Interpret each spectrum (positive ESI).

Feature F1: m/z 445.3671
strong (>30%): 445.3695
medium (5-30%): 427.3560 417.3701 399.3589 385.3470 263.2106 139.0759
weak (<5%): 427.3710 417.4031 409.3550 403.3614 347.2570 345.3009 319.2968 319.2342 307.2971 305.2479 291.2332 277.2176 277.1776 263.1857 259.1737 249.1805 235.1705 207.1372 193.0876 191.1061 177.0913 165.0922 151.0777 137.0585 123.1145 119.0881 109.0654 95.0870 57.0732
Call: The ion is C29H49O3+. This scan alone may not settle the call. RT 303 s.

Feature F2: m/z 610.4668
strong (>30%): 610.4614 [C35H64NO7+ precursor] 431.3872 [C29H51O2+]
medium (5-30%): 593.4357 165.0907 [C10H13O2+]
Call: Tentatively Cc1c(C)c2c(c(C)c1OC1OC(CO)C(O)C(O)C1O)CCC(C)(CCCC(C)CCCC(C)CCCC(C)C)O2 or a related isomer (C35H60O7, [M+NH4]+). Likely class: Prenol lipids. RT 304 s.
Chance of each structure for C35H60O7 [M+NH4]+: Cc1c(C)c2c(c(C)c1OC1OC(CO)C(O)C(O)C1O)CCC(C)(CCCC(C)CCCC(C)CCCC(C)C)O2, p=0.68; Cc1c(C)c2c(c(C)c1OC1OC(C(O)CO)C(O)C1O)CCC(C)(CCCC(C)CCCC(C)CCCC(C)C)O2, p=0.05; not listed, p=0.27

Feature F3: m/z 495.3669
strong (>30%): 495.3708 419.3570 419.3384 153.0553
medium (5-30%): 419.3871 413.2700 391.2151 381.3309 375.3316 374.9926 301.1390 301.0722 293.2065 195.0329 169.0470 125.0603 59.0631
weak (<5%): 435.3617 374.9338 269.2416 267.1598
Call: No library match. Formula: undetermined. Small ions: 153.0553 C8H9O3+, 125.0603 C7H9O2+. RT 306 s.

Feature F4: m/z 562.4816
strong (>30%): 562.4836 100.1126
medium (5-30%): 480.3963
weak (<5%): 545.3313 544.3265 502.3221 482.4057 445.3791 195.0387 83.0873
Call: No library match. Formula candidates: C35H64NO4+ (31% of fragment height). Small ions: 100.1126 C6H14N+. RT 306 s.

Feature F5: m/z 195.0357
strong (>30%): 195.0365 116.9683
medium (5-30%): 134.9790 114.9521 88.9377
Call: Reads as inorganic or metal-containing ion. RT 308 s.

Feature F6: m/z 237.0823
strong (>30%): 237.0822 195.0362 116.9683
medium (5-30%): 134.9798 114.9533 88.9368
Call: Likely calcium adduct ion: CaC8H21O3S+. RT 309 s.

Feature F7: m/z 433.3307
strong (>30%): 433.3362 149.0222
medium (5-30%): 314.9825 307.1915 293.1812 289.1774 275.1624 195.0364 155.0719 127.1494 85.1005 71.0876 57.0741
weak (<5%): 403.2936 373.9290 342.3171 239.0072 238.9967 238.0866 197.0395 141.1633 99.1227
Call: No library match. Formula: undetermined. Small ions: 141.1633 C10H21+, 127.1494 C9H19+, 85.1005 C6H13+. RT 309 s.

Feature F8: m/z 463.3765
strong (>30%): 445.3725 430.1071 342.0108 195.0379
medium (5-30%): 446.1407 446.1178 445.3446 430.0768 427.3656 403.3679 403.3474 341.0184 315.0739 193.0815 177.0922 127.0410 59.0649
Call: The ion is C29H51O4+. This scan alone may not settle the call. RT 310 s.

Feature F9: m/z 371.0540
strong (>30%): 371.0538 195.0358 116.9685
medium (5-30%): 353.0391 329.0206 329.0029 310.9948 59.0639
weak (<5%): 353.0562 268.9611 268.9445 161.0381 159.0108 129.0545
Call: Reads as metal adduct ion. RT 311 s.

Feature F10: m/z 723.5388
strong (>30%): 723.5383 [C39H77N2NaO6P+ precursor] 664.4661 [C36H68NNaO6P+]
medium (5-30%): 540.4736
Call: Tentatively the lipid SM 34:2;O2 (C39H77N2O6P, [M+Na]+). RT 322 s.

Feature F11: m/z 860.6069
strong (>30%): 860.6092 [C46H86NO13+ precursor] 842.5959 [C46H84NO12+] 518.4927 [C34H64NO2+]
medium (5-30%): 800.5213 536.4982 500.4815 [C34H62NO+] 262.2510
weak (<5%): 802.5809 802.5456 802.5127 680.5463 [C40H74NO7+] 675.5342 624.5016 [C33H70NO9+] 264.2682 [C18H34N+] 184.0762 [C12H10NO+]
Call: Tentatively the lipid Hex2Cer 34:2;O2 (C46H85NO13, [M+H]+). RT 328 s.

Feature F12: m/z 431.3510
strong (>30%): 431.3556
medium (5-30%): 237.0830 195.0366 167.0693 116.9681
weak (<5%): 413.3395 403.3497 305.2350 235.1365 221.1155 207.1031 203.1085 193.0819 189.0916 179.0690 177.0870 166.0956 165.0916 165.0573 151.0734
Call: The ion is C28H47O3+. This scan alone may not settle the call. RT 331 s.

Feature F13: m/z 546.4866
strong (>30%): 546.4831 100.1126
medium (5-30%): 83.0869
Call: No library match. Formula candidates: C35H64NO3+ (49% of fragment height). If right, neutral C35H63NO3, [M+H]+. Small ions: 100.1126 C6H14N+. RT 334 s.

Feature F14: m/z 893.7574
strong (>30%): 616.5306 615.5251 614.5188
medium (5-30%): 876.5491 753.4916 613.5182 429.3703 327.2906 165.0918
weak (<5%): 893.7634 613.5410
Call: Ion formula probably C58H101O6+. Some main peaks are unassigned, so the spectrum may be mixed. RT 338 s.

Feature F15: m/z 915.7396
strong (>30%): 469.3639 [C29H50NaO3+]
medium (5-30%): 915.7408 [C58H100NaO6+ precursor] 857.5231 721.5773 721.5493 451.3715 184.0755
Call: Ion formula probably C58H100NaO6+. This ion alone may not settle the call. RT 338 s.

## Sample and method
Species: Homo sapiens
Study design: Plasma from patients with treatment-resistant depression undergoing electroconvulsive therapy was profiled by untargeted LC-MS. Samples were taken before the first ECT treatment and about 3 weeks later, before the tenth treatment, to look for biomarkers of treatment response.
Material: blood plasma
Method: QTOF positive mode
Treatment: electroconvulsive therapy
Clinical group: treatment-resistant depression
Time: baseline before first ECT
Project: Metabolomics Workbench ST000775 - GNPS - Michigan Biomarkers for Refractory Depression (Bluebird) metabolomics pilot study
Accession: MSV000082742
